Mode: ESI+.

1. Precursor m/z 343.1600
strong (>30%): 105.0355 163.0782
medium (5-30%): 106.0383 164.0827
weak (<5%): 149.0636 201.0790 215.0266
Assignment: Tentative formulas, best first: C18H23N4OS+ (score 0.29, explains 94%). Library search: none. RT 472 s.

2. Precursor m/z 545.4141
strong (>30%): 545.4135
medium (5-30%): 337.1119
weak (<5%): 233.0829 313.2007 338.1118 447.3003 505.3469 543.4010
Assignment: Tentative composition C32H58NaO5+. Another ion of the same compound would help confirm this. RT 475 s.

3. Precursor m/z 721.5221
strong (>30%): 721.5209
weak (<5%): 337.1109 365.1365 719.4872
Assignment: Tentative composition C40H74NaO9+. Another ion of the same compound would help confirm this. RT 482 s.

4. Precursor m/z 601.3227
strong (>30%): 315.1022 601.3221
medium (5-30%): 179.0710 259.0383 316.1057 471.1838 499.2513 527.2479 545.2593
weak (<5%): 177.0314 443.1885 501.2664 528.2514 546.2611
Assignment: Neutral losses: C4H8 to 545.2593. Tentative formulas, best first: C30H49O12+ (score 0.18, explains 100%). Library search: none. RT 494 s.

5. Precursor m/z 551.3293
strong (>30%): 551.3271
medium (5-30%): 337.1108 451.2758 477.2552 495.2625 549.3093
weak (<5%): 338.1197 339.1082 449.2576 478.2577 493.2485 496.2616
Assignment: Ion C33H44FN2O4+, likely [M+H]+ of C33H43FN2O4; structure open. A better scan would help confirm this. RT 506 s.
Candidates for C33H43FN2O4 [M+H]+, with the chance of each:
- 27% Cc1nc2c(cc(C3CCC(C)(C)CC3)n2C)c(-c2cc(F)c3c(c2C)CCCO3)c1C(OC(C)(C)C)C(=O)O
- 73% other
Peak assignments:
- 338.1197: C20H17FNO3+
- 477.2552: C29H34FN2O3+ (loss of C4H10O)
- 493.2485: C29H34FN2O4+ (loss of C4H10)
- 495.2625: C29H36FN2O4+ (loss of C4H8)
- 551.3271: C33H44FN2O4+ precursor

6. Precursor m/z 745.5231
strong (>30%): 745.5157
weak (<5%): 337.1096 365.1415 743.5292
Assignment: Tentative composition C38H79KN2O7P+. Another ion of the same compound would help confirm this. RT 508 s.

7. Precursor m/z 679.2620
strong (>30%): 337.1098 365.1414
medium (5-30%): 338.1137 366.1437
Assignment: Tentative formulas, best first: C33H43O15+ (score 0.37, explains 100%). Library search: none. RT 512 s.

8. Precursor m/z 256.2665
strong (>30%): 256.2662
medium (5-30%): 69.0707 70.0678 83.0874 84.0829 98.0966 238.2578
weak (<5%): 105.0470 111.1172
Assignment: Tentative composition C16H34NO+. A better scan would help confirm this. RT 525 s.

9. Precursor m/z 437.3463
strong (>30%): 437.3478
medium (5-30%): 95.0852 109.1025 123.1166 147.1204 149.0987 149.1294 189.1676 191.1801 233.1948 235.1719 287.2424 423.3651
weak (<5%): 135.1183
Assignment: Tentative formulas, best first: C27H49O2S+ (score 0.77, explains 78%). Under C27H49O2S+: fragments: 287.2424 C17H35OS+, 235.1719 C12H27O2S+, 233.1948 C13H29OS+, 191.1801 C14H23+, 189.1676 C11H25S+, 149.0987 C7H17OS+, 147.1204 C8H19S+, 135.1183 C10H15+, 123.1166 C9H15+, 109.1025 C8H13+, 95.0852 C7H11+. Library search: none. RT 536 s.

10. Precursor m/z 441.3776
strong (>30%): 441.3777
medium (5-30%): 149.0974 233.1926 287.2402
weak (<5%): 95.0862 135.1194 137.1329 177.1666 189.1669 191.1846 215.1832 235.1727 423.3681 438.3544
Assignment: Neutral losses: H2O to 423.3681. Fragments with one fitting formula: 137.1329 C10H17+, 95.0862 C7H11+. Tentative formulas, best first: C27H53O2S+ (score 0.13, explains 78%). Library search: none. RT 537 s.

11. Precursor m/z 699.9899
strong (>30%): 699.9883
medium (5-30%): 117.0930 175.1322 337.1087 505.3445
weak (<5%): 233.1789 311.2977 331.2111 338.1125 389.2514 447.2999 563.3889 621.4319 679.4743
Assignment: Tentative formulas, best first: C18H21BrF2N3O19+ (score 1.00, explains 37%). Top candidate: [M+H]+ of C18H20BrF2N3O19. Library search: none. RT 539 s.

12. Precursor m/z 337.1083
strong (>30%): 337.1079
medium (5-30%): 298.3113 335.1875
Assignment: Tentative composition C18H18NaO5+. A better scan would help confirm this. RT 546 s.

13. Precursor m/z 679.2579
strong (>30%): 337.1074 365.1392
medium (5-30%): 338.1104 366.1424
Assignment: Tentative formulas, best first: C33H43O15+ (score 0.29, explains 96%); C31H44NaO15+ (score 0.11, explains 96%). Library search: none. RT 550 s.

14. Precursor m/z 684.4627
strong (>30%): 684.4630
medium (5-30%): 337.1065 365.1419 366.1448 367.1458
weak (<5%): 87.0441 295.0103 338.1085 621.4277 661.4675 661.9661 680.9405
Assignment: Fragments with one fitting formula: 87.0441 C4H7O2+. Tentative formulas, best first: C35H67NNaO10+ (score 0.11, explains 86%). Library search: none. RT 552 s.

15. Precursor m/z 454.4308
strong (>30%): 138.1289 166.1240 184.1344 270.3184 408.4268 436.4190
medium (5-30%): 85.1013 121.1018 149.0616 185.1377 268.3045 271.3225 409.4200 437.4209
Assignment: Ion formula C28H56NO3+; adduct and structure open. Likely class: Fatty Acyls. A better scan would help confirm this. RT 553 s.
Peak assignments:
- 85.1013: C6H13+
- 121.1018: C9H13+
- 138.1289: C9H16N+
- 166.1240: C10H16NO+
- 184.1344: C10H18NO2+
- 436.4190: C28H54NO2+ (loss of H2O)

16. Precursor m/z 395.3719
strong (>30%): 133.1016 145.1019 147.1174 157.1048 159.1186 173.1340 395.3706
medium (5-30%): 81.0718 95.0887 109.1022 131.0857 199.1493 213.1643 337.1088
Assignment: Tentative composition C29H47+. Likely class: Steroids and steroid derivatives. A better scan would help confirm this. RT 555 s.
Candidates, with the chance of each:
- 15% Ikshusterol, CCC(CCC(C)C1CCC2C3C(O)C=C4CC(O)CCC4(C)C3CCC12C)C(C)C as [M+H-2H2O]+
- 4% Stigmast-4-ene-3,6-diol, CCC(CCC(C)C1CCC2C3CC(O)C4=CC(O)CCC4(C)C3CCC12C)C(C)C as [M+H-2H2O]+
- 3% CCC(CCC(C)C1CCC2C3C=CC4=CC=CCC4(C)C3CCC12C)C(C)C as [M+H]+
- 78% other
Peak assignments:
- 109.1022: C8H13+
- 131.0857: C10H11+
- 133.1016: C10H13+
- 145.1019: C11H13+
- 147.1174: C11H15+
- 173.1340: C13H17+
- 199.1493: C15H19+
- 213.1643: C16H21+
- 395.3706: C29H47+ precursor

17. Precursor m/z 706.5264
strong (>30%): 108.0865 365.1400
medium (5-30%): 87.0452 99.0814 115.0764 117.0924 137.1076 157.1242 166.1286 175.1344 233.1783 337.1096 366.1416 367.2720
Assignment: Fragments with one fitting formula: 137.1076 C8H13N2+, 117.0924 C6H13O2+, 87.0452 C4H7O2+. No confident formula. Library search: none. RT 556 s.

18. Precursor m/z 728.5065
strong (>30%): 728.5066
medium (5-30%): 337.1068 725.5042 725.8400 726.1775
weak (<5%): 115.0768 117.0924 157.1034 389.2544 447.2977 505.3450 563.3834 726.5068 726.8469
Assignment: Fragments with one fitting formula: 117.0924 C6H13O2+, 115.0768 C6H11O2+. No confident formula. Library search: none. RT 557 s.

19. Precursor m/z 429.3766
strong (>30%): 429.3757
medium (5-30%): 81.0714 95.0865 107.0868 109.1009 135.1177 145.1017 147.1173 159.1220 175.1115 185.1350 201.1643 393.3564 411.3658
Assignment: Tentative composition C29H49O2+. RT 566 s.
Peak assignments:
- 81.0714: C6H9+
- 95.0865: C7H11+
- 107.0868: C8H11+
- 109.1009: C8H13+
- 135.1177: C10H15+
- 145.1017: C11H13+
- 147.1173: C11H15+
- 175.1115: C12H15O+
- 201.1643: C15H21+
- 411.3658: C29H47O+ (loss of H2O)
- 429.3757: C29H49O2+ precursor

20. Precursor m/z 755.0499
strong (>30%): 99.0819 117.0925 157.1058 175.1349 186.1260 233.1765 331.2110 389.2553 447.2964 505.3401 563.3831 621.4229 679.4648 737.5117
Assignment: Fragments with one fitting formula: 117.0925 C6H13O2+, 99.0819 C6H11O+. No confident formula. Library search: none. RT 567 s.

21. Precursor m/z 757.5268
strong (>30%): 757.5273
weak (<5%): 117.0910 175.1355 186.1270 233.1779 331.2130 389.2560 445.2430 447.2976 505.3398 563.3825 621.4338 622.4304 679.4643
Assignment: Tentative composition C42H75N2NaO6P+. Another ion of the same compound would help confirm this. RT 569 s.
Peak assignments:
- 117.0910: C6H13O2+
- 757.5273: C42H75N2NaO6P+ precursor

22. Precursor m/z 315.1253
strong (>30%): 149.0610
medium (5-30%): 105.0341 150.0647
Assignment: [M+H]+ of C18H18O5; probably Diethylene glycol dibenzoate, O=C(OCCOCCOC(=O)c1ccccc1)c1ccccc1 or a near isomer. RT 570 s.
Candidates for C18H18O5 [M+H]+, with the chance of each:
- 45% Diethylene glycol dibenzoate, O=C(OCCOCCOC(=O)c1ccccc1)c1ccccc1
- 55% other
Peak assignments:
- 105.0341: C7H5O+
- 149.0610: C9H9O2+

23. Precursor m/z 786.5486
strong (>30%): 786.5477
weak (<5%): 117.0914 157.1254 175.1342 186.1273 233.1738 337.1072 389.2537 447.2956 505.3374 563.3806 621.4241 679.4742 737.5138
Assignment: Likely the lipid PC O-36:6 (C44H78NO7P, [M+Na]+). Another ion of the same compound would help confirm this. RT 576 s.
Peak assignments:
- 117.0914: C6H13O2+
- 175.1342: C9H19O3+
- 186.1273: C13H16N+
- 233.1738: C12H25O4+
- 447.2956: C25H45NaO3P+
- 786.5477: C44H78NNaO7P+ precursor

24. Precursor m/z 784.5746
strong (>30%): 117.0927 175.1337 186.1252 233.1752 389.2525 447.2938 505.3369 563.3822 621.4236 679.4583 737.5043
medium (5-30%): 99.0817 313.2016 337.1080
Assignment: [M]+ of C44H83NO6PS; a weak lead is arachidonoyl monothiophosphatidylcholine, CCCCCC=CCC=CCC=CCC=CCCCC(=O)SC(COCCCCCCCCCCCCCCCC)COP(=O)(O)OCC[N+](C)(C)C or something close to it. A better scan would help confirm this. RT 576 s.
Candidates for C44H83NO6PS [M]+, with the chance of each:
- 27% arachidonoyl monothiophosphatidylcholine, CCCCCC=CCC=CCC=CCC=CCCCC(=O)SC(COCCCCCCCCCCCCCCCC)COP(=O)(O)OCC[N+](C)(C)C
- 73% other
Peak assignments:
- 99.0817: C6H11O+
- 175.1337: C9H19O3+
- 389.2525: C24H37O2S+
- 447.2938: C27H43O3S+

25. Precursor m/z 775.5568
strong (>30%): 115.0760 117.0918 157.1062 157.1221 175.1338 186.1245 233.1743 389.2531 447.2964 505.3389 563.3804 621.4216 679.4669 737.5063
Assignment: No confident formula. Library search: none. RT 578 s.

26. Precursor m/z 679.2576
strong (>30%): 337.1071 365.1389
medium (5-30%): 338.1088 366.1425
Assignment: Tentative formulas, best first: C33H43O15+ (score 0.34, explains 100%); C31H44NaO15+ (score 0.12, explains 100%). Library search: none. RT 582 s.

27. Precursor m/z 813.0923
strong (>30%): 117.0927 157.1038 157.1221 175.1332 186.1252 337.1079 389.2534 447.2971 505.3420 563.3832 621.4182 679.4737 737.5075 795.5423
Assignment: Fragments with one fitting formula: 117.0927 C6H13O2+. No confident formula. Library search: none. RT 590 s.

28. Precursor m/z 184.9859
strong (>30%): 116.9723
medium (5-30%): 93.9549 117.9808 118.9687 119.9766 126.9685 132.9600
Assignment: Likely inorganic or metal-containing ion. RT 598 s.

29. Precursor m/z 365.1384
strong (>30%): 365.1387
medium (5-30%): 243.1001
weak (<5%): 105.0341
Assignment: Tentative composition C20H22NaO5+. RT 610 s.
Candidates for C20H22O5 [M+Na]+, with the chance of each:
- 29% Di(propylene glycol) dibenzoate, CC(COCC(C)OC(=O)c1ccccc1)OC(=O)c1ccccc1
- 9% 2-(2-benzoyloxypropoxy)propyl benzoate, CC(COC(=O)c1ccccc1)OCC(C)OC(=O)c1ccccc1
- 6% 3-(3-benzoyloxypropoxy)propyl benzoate, O=C(OCCCOCCCOC(=O)c1ccccc1)c1ccccc1
- 5% [2-(benzoyloxymethyl)-2-(hydroxymethyl)butyl] benzoate, CCC(CO)(COC(=O)c1ccccc1)COC(=O)c1ccccc1
- 51% other
Peak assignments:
- 105.0341: C7H5O+
- 365.1387: C20H22NaO5+ precursor

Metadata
Organism or sample type: Homo sapiens
Mass spectrometer: maXis
Preparation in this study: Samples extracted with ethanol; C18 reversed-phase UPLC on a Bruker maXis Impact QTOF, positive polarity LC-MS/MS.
Material: oral cavity swab
Method: C18 RP-UPLC maXis Impact positive mode
Clinical group: healthy late preterm infant
Repository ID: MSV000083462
